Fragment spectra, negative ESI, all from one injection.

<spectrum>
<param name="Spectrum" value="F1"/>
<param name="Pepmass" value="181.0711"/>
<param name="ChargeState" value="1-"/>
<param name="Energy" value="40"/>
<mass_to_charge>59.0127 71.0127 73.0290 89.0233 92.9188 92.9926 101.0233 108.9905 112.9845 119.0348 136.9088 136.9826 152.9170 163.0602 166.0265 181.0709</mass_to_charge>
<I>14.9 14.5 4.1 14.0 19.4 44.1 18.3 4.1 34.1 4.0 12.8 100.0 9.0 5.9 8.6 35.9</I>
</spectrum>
Ion formula C6H13O6-; adduct and structure open. A better scan would help confirm this. Much of the strong signal is not assigned to this ion. The spectrum may be mixed. RT 246 s.

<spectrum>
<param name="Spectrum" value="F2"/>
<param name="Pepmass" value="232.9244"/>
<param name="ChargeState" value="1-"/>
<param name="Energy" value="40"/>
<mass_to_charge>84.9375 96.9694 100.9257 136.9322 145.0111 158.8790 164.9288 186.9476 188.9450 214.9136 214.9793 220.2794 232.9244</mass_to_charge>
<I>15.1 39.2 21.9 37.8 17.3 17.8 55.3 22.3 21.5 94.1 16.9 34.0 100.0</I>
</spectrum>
Reads as inorganic or metal-containing ion. Confidence 0.80. The spectrum may be mixed. RT 245 s.

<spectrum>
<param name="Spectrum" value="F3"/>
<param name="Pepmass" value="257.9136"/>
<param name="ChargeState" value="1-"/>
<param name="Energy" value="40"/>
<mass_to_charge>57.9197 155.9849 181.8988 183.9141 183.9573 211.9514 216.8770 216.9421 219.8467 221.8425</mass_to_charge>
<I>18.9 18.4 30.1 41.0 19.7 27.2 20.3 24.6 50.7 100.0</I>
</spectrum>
Reads as inorganic or metal-containing ion. Confidence 0.80. The spectrum may be mixed. RT 249 s.

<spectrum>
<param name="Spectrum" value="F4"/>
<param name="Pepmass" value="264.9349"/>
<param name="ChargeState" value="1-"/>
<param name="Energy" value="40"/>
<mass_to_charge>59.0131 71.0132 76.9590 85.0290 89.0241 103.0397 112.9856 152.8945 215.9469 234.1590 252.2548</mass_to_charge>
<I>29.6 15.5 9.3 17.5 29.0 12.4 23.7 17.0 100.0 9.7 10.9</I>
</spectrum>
No annotation. The spectrum may be mixed. RT 248 s.

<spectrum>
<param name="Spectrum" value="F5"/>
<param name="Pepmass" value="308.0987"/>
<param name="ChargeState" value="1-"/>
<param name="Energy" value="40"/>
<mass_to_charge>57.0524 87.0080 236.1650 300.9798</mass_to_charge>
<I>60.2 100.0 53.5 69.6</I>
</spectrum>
Ion C11H18NO9-, likely [M-H]- of C11H19NO9; structure open. Much of the strong signal is not assigned to this ion. RT 249 s.

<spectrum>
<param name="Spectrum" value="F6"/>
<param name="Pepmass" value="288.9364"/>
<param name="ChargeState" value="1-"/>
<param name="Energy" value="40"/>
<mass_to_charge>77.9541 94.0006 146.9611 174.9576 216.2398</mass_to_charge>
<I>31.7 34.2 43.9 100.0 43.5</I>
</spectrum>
Reads as inorganic or metal-containing ion. Confidence 0.65. RT 246 s.

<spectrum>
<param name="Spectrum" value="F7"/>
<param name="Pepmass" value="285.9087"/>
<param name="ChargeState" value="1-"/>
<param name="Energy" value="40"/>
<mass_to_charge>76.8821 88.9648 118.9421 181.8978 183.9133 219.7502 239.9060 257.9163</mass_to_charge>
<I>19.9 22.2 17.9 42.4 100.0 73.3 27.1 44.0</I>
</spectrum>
Reads as inorganic or metal-containing ion. Confidence 0.65. RT 247 s.

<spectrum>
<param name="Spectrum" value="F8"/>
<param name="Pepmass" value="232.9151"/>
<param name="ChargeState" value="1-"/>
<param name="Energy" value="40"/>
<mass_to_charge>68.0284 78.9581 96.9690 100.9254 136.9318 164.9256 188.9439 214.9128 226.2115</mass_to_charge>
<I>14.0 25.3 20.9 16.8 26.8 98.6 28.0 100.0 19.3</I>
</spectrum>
Reads as inorganic or metal-containing ion. Confidence 0.80. The spectrum may be mixed. RT 247 s.

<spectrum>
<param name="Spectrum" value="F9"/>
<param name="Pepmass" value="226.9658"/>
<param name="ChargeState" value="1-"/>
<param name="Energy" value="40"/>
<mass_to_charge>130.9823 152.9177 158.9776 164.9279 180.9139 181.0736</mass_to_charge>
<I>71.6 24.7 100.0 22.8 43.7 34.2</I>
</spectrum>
Reads as inorganic or metal-containing ion. Confidence 0.80. The spectrum may be mixed. RT 248 s.

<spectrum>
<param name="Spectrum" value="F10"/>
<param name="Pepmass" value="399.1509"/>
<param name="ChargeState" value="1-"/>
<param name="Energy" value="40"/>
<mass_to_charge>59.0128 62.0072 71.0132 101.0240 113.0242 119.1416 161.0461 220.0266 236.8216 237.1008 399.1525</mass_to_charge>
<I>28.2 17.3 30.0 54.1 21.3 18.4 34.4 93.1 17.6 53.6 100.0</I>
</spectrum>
No annotation. RT 245 s.

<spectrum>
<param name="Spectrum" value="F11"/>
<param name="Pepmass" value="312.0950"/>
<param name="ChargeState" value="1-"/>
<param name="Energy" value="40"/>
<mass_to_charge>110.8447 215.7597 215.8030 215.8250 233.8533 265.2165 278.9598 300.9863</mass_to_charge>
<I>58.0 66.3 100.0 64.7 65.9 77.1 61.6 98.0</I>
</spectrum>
Ion formula probably C11H14N5O6-. This ion alone may not settle the call. Much of the strong signal is not assigned to this ion. RT 246 s.

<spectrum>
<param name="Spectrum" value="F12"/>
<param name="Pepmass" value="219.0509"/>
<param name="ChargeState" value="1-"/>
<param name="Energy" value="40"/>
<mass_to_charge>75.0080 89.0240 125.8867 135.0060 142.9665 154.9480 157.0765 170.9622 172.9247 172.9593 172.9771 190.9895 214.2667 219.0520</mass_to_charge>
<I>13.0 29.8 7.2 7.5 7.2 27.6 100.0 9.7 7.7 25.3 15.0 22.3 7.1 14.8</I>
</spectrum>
Ion formula probably C8H11O7-. This ion alone may not settle the call. Much of the strong signal is not assigned to this ion. The spectrum may be mixed. RT 248 s.

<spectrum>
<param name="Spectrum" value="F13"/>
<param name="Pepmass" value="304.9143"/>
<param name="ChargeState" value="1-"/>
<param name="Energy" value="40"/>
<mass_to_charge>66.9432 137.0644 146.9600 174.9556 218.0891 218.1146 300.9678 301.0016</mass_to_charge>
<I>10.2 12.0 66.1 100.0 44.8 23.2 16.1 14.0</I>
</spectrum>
Reads as inorganic or metal-containing ion. Confidence 0.80. RT 248 s.

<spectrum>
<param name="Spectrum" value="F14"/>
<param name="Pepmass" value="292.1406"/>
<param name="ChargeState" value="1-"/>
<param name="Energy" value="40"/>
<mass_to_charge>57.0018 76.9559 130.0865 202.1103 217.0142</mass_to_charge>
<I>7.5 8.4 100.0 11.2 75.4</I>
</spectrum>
Ion formula probably C12H22NO7-. Confidence 0.85. RT 246 s.
Assigned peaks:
  130.0865 = C6H12NO2-

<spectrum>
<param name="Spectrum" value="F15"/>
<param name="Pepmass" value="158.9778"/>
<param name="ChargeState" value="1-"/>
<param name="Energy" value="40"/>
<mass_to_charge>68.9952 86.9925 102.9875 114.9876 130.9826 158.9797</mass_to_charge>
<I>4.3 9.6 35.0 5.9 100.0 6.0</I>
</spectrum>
Reads as magnesium adduct ion (MgC3H3O6-). Confidence 0.86. RT 246 s.

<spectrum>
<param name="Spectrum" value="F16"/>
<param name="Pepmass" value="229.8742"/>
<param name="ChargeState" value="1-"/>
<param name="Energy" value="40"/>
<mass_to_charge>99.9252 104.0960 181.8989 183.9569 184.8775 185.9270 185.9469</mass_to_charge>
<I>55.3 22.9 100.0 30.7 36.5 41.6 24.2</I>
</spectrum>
Reads as inorganic or metal-containing ion. Confidence 0.80. The spectrum may be mixed. RT 245 s.

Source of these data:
Organism: Triticum aestivum
Mass spectrometer: Thermo Q Exactive HF-X Orbitrap
Preparation in this study: Grains (100 mg) ground in liquid nitrogen, extracted with 80% methanol, diluted to 53% methanol. Hypersil Gold C18 column, 12-min gradient, Q Exactive HF-X, positive and negative polarity.
Method: negative polarity, C18
Material: grain
Strain: Zhoumai 22
Extract: 80% methanol
Sample metadata: sample source: wheat grains
Dataset: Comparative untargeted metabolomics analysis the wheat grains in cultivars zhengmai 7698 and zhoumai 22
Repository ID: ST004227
